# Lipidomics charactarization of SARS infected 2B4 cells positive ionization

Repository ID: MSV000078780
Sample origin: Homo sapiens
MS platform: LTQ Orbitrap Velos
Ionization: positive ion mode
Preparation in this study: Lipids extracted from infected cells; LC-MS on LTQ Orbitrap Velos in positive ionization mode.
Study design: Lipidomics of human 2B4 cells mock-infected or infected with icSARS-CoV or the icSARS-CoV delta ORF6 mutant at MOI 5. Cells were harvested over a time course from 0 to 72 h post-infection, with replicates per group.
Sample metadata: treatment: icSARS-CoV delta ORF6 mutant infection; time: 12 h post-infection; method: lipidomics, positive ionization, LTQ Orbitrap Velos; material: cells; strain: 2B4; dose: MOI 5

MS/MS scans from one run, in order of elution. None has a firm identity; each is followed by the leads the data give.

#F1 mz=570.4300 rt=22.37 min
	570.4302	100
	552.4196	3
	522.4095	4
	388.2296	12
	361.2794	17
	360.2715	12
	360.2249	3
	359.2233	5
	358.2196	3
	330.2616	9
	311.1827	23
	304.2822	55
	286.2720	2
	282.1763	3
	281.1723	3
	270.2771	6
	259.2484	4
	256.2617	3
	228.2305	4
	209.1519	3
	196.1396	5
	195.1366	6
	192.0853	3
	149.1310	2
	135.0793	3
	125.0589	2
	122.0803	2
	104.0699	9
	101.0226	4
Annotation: Candidate ion formulas, none certain: C32H60NO7+, score 0.86. The first would be C32H59NO7 as [M+H]+. Assuming C32H60NO7+: fragment formulas: 552.4196 C32H58NO6+, 522.4095 C31H56NO5+, 388.2296 C19H34NO7+, 360.2715 C19H38NO5+, 358.2196 C18H32NO6+, 330.2616 C18H36NO4+, 311.1827 C17H27O5+, 304.2822 C17H38NO3+, 281.1723 C16H25O4+, 270.2771 C17H36NO+, 256.2617 C16H34NO+, 228.2305 C14H30NO+, 209.1519 C13H21O2+, 195.1366 C12H19O2+, 192.0853 C7H14NO5+, 135.0793 C9H11O+, 125.0589 C7H9O2+, 104.0699 C4H10NO2+, 101.0226 C4H5O3+.

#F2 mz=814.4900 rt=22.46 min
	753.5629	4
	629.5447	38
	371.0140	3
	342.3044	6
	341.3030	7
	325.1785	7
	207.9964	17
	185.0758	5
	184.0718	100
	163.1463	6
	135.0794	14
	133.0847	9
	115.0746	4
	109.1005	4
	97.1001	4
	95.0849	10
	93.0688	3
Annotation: Fragments with one fitting formula: 163.1463 C12H19+, 135.0794 C9H11O+, 95.0849 C7H11+.

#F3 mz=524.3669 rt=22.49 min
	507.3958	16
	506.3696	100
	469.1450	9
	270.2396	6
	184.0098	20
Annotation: Tentative composition C26H55NO7P+. Much of the strong signal is not assigned to this ion.

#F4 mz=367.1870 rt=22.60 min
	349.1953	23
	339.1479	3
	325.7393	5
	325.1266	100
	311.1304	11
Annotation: Tentative composition C23H27O4+. This scan alone may not settle the call. Much of the strong signal is not assigned to this ion.

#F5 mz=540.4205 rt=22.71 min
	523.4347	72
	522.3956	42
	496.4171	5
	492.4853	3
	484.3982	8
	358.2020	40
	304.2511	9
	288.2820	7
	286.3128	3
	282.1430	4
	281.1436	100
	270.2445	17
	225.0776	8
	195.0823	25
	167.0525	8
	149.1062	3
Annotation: Tentative composition C31H58NO6+.

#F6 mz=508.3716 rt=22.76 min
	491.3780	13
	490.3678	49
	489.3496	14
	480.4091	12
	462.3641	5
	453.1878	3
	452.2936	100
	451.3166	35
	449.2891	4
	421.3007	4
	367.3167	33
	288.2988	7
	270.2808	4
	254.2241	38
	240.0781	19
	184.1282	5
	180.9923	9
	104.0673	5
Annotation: Tentative composition C26H55NO6P+.

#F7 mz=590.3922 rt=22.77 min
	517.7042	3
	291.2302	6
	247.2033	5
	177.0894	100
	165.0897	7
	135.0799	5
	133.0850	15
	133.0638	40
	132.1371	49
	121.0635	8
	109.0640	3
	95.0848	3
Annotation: Fragments with one fitting formula: 133.0850 C6H13O3+, 132.1371 C7H18NO+.

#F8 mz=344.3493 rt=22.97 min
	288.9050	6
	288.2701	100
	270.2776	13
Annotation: The ion is C21H46NO2+. This scan alone may not settle the call. Much of the strong signal is not assigned to this ion.

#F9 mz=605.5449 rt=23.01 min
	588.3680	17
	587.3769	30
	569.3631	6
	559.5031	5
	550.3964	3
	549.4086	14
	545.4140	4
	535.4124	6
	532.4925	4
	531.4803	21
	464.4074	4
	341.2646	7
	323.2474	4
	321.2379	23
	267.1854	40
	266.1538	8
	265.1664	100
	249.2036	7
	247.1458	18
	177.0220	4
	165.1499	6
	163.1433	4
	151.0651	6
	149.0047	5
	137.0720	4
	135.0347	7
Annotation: The ion is C39H73O4+. This scan alone may not settle the call.

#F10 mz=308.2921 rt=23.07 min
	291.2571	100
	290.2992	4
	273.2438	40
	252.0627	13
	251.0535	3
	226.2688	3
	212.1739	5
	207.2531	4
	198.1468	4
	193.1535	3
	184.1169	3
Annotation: The ion is C20H38NO+. This scan alone may not settle the call.

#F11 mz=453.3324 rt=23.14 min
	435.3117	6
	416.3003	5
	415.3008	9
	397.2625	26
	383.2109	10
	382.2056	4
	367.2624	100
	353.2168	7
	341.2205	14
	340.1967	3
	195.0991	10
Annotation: Tentative composition C30H45O3+. This scan alone may not settle the call. Confidence 0.76.
Annotated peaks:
  m/z 367.2624 C25H35O2+ (loss of C5H10O)
  m/z 195.0991 C11H15O3+

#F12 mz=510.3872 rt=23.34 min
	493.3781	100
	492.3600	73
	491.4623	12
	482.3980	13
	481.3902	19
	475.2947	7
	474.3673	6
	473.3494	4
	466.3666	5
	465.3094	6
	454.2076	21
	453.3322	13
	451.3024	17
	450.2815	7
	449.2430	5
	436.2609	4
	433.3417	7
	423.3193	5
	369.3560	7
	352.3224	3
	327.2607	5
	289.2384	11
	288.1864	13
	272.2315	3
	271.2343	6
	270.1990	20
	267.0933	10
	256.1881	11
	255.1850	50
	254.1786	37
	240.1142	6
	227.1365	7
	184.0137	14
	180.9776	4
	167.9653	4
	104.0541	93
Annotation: Tentative composition C26H57NO6P+.

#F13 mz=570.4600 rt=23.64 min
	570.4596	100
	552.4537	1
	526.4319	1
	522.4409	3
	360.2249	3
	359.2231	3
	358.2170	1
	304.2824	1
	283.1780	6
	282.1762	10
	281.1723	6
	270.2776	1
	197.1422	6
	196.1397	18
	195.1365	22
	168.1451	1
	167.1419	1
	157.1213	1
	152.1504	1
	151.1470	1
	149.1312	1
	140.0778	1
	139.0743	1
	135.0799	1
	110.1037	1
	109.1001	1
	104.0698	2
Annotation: Fragments with one fitting formula: 157.1213 C9H17O2+, 109.1001 C8H13+, 104.0698 C4H10NO2+.

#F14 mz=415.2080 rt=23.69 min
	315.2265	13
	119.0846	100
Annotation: Tentative composition C24H31O6+. Confidence 0.71.
Annotated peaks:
  m/z 119.0846 C9H11+
Possible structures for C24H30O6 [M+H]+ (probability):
  17% CCc1ccc(C2OC3COC(c4ccc(CC)cc4)OC3C(C(O)CO)O2)cc1
  6% Dimethyldibenzylidene sorbitol, Cc1ccc(C2OC3COC(c4ccc(C)c(C)c4)OC3C(C(O)CO)O2)cc1C
  77% not listed

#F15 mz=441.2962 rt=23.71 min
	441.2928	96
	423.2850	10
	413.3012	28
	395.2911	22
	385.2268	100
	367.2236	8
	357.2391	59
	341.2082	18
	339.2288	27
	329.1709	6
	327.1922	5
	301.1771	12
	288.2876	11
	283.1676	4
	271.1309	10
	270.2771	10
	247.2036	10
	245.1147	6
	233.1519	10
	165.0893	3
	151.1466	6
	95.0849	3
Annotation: Neutral losses: H2O to 423.2850, CO to 413.3012, CH2O2 to 395.2911. Fragments with one fitting formula: 151.1466 C11H19+.

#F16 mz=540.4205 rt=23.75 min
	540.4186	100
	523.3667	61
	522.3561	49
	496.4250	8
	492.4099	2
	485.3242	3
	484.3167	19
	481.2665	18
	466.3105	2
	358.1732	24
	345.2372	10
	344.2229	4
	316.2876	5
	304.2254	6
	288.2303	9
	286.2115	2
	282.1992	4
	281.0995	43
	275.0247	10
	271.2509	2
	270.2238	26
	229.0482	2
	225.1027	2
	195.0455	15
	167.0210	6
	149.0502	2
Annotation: Tentative composition C31H58NO6+. This scan alone may not settle the call.
